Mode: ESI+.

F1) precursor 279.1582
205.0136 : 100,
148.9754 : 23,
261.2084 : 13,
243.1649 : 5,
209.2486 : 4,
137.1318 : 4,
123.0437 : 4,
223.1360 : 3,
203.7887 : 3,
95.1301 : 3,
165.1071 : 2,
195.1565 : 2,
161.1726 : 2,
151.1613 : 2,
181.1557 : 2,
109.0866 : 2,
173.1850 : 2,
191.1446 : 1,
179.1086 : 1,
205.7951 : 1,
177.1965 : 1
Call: The ion is C16H23O4+. A better scan would help confirm this. Some main peaks are unassigned, so the spectrum may be mixed. Observed at 502 s.

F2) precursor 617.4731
617.4742 : 100 precursor,
339.2501 : 19 C18H36NaO4+,
337.2345 : 14 C18H34NaO4+,
335.2191 : 1 C18H32NaO4+,
301.2133 : 1
Call: Best ion formula, uncertain: C36H66NaO6+. Observed at 506 s.

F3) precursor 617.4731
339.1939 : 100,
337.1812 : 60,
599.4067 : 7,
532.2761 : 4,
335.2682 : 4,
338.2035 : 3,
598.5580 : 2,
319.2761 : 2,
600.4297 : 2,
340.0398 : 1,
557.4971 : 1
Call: Best ion formula, uncertain: C36H66NaO6+. A better scan would help confirm this. Observed at 506 s.

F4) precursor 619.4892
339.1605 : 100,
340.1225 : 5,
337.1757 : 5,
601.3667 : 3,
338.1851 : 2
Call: Best ion formula, uncertain: C36H68NaO6+. A better scan would help confirm this. Observed at 509 s.

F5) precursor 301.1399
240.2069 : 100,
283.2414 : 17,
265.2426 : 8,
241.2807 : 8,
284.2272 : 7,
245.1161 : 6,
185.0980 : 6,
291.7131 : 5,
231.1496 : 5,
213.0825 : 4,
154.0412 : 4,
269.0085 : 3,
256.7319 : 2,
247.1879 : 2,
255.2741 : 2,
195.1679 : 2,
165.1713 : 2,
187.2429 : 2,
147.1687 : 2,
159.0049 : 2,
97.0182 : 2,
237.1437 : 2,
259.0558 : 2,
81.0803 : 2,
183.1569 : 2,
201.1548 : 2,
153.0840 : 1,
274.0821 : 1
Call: Best ion formula, uncertain: C16H22NaO4+. A better scan would help confirm this. Observed at 510 s.

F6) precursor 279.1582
149.0231 : 100 C8H5O3+,
95.0852 : 16 C7H11+,
123.1166 : 11 C9H15+,
109.1008 : 10 C8H13+,
137.1326 : 9 C10H17+,
261.2214 : 7,
173.1327 : 4 C13H17+,
195.1376 : 4,
209.1535 : 4,
149.1324 : 3,
121.1011 : 3,
151.1484 : 3,
135.1179 : 3,
107.0851 : 3,
187.1495 : 2,
159.1165 : 2,
133.1015 : 2,
177.1256 : 2,
181.1219 : 2,
243.2116 : 2,
149.0965 : 2,
191.1424 : 2,
161.1316 : 2,
135.0789 : 2,
153.1295 : 1,
156.0076 : 1,
190.8346 : 1,
189.0817 : 1
Call: Ion C16H23O4+, likely [M+H]+ of C16H22O4; structure open. Class: Benzene and substituted derivatives. Observed at 512 s.
Chance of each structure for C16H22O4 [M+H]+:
  Dibutyl phthalate, CCCCOC(=O)c1ccccc1C(=O)OCCCC 0.30
  Diisobutyl phthalate, CC(C)COC(=O)c1ccccc1C(=O)OCC(C)C 0.07
  MEHP, CCCCC(CC)COC(=O)c1ccccc1C(=O)O 0.05
  something else 0.58

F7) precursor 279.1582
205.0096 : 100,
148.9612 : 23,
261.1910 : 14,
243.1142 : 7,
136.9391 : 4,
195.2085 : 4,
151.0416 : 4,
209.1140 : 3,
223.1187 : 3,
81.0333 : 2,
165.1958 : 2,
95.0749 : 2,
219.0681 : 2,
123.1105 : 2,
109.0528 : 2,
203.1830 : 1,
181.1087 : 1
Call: The ion is C16H23O4+. A better scan would help confirm this. Some main peaks are unassigned, so the spectrum may be mixed. Observed at 513 s.

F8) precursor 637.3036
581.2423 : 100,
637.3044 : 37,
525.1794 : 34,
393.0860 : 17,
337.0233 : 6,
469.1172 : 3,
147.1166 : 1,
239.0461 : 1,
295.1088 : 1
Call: Candidate ion formulas, none certain: C29H49O15+ (93% of fragment height). The first would be C29H48O15 as [M+H]+. If C29H49O15+: assigned ions: 581.2423 C25H41O15+, 525.1794 C21H33O15+, 393.0860 C11H21O15+, 337.0233 C7H13O15+. Mass differences fit C4H8 to 581.2423. Observed at 514 s.

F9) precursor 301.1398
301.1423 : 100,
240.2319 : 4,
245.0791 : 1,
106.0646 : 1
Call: Best ion formula, uncertain: C16H22NaO4+. Observed at 521 s.

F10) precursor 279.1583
149.0233 : 100 C8H5O3+,
95.0852 : 11 C7H11+,
137.1324 : 9 C10H17+,
123.1168 : 7 C9H15+,
109.1010 : 7 C8H13+,
261.2201 : 5,
173.1320 : 5 C13H17+,
135.1174 : 3,
151.1477 : 3,
195.1374 : 3,
149.1336 : 2,
151.1135 : 2,
209.1550 : 2,
243.2119 : 2,
147.1180 : 2,
279.1541 : 2,
133.1008 : 2,
191.1425 : 2,
121.1010 : 2,
163.1459 : 2,
107.0847 : 1,
262.1860 : 1,
237.2208 : 1
Call: Ion C16H23O4+, likely [M+H]+ of C16H22O4; structure open. Class: Benzene and substituted derivatives. Observed at 523 s.
Chance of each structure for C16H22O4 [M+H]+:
  Dibutyl phthalate, CCCCOC(=O)c1ccccc1C(=O)OCCCC 0.30
  Diisobutyl phthalate, CC(C)COC(=O)c1ccccc1C(=O)OCC(C)C 0.10
  MEHP, CCCCC(CC)COC(=O)c1ccccc1C(=O)O 0.04
  something else 0.56

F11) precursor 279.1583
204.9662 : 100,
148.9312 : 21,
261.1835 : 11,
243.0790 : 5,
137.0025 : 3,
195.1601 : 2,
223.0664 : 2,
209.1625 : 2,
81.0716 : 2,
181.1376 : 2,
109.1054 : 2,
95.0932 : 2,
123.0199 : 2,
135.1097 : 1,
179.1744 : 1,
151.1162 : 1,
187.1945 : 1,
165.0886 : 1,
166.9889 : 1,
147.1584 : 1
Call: The ion is C16H23O4+. A better scan would help confirm this. Some main peaks are unassigned, so the spectrum may be mixed. Observed at 523 s.

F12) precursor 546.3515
146.9817 : 100 C2H5NaO4P+,
487.2794 : 98 C23H45NaO7P+ loss of C3H9N,
341.3046 : 67 C21H41O3+,
546.3536 : 21 precursor,
363.2866 : 4,
104.1069 : 2,
285.2787 : 2
Call: Likely the lipid LPC 18:0 (C26H54NO7P, [M+Na]+). Observed at 523 s.

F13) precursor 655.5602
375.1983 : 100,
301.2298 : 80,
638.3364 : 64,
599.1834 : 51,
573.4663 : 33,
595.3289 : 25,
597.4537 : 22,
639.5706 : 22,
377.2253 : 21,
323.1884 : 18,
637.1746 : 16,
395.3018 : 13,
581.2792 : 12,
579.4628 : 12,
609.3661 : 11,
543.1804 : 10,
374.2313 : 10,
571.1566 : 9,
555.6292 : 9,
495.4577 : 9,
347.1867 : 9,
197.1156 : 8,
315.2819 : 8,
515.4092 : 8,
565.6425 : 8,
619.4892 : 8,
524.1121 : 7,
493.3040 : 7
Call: Best ion formula, uncertain: C38H75N2O6+. A better scan would help confirm this. Observed at 527 s.

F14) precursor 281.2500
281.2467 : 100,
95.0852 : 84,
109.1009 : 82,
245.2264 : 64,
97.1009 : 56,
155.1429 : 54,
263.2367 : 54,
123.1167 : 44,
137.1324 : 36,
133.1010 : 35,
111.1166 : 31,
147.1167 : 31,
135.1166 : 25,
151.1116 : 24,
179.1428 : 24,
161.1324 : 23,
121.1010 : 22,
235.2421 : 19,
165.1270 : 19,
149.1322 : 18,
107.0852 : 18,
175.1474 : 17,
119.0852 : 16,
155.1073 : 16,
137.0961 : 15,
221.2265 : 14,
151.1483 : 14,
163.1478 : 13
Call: No annotation. Observed at 527 s.

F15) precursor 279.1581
149.0231 : 100 C8H5O3+,
95.0851 : 7 C7H11+,
109.1009 : 5 C8H13+,
137.1322 : 5 C10H17+,
261.2191 : 3,
123.1165 : 3,
135.1167 : 2,
163.1103 : 2,
226.1171 : 1,
132.1767 : 1,
114.9302 : 1,
234.8938 : 1,
231.9941 : 1,
226.1347 : 1
Call: Tentatively Dibutyl phthalate, CCCCOC(=O)c1ccccc1C(=O)OCCCC or a related isomer (C16H22O4, [M+H]+). Class: Benzene and substituted derivatives. Observed at 531 s.
Chance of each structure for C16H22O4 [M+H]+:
  Dibutyl phthalate, CCCCOC(=O)c1ccccc1C(=O)OCCCC 0.51
  Diisobutyl phthalate, CC(C)COC(=O)c1ccccc1C(=O)OCC(C)C 0.07
  MEHP, CCCCC(CC)COC(=O)c1ccccc1C(=O)O 0.05
  something else 0.37

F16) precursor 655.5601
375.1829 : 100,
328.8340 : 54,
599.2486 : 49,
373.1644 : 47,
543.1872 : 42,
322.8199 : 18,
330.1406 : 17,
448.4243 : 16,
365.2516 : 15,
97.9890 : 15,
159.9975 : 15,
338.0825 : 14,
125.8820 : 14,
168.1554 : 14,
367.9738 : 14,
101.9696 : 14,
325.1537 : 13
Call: Best ion formula, uncertain: C38H75N2O6+. A better scan would help confirm this. Observed at 535 s.

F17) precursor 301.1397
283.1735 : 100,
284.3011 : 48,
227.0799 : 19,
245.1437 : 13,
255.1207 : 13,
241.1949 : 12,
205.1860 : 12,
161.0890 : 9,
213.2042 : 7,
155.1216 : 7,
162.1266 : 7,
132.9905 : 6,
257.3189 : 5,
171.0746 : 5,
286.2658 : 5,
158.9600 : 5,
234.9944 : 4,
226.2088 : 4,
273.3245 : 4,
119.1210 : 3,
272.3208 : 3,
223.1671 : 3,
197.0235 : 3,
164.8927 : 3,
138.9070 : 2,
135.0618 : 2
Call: Best ion formula, uncertain: C16H22NaO4+. A better scan would help confirm this. Observed at 537 s.

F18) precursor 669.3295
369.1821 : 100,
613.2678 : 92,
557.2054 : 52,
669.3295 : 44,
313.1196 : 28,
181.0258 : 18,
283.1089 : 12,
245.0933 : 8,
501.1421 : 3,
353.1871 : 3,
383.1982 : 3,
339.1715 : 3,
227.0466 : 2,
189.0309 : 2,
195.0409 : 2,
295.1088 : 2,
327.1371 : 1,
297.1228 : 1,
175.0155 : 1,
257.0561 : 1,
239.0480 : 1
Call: Candidate ion formulas, none certain: C41H46N2NaO5+ (100% of fragment height). Mass differences fit C4H8 to 613.2678. Observed at 539 s.

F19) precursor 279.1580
149.0231 : 100 C8H5O3+,
95.0852 : 7 C7H11+,
109.1006 : 4 C8H13+,
261.2197 : 4,
123.1166 : 3,
137.1322 : 3,
209.1525 : 3,
223.1698 : 2,
173.1321 : 2,
250.2045 : 1,
243.2103 : 1,
103.0718 : 1,
107.8632 : 1
Call: Tentatively Dibutyl phthalate, CCCCOC(=O)c1ccccc1C(=O)OCCCC or a related isomer (C16H22O4, [M+H]+). Observed at 542 s.
Chance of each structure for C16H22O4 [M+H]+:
  Dibutyl phthalate, CCCCOC(=O)c1ccccc1C(=O)OCCCC 0.51
  Diisobutyl phthalate, CC(C)COC(=O)c1ccccc1C(=O)OCC(C)C 0.07
  MEHP, CCCCC(CC)COC(=O)c1ccccc1C(=O)O 0.05
  something else 0.37

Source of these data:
Organism or sample type: Homo sapiens
Acquired on: LTQ Velos ETD
This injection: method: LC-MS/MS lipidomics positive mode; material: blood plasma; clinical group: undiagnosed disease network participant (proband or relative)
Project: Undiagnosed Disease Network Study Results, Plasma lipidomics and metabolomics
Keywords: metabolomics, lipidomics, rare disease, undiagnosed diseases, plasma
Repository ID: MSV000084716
